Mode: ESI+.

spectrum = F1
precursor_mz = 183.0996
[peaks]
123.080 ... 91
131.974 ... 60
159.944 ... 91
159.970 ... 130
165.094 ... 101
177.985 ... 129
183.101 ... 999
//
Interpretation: Best ion formula, uncertain: C10H15O3+. A better scan would help confirm this. RT = 4.6 min

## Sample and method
Source: Homo sapiens
Acquired on: maXis
Treatment: decomposition of donor body outdoors
Material: skin swab
Method: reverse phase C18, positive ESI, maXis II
Extract: 80% methanol
Clinical group: deceased
Study: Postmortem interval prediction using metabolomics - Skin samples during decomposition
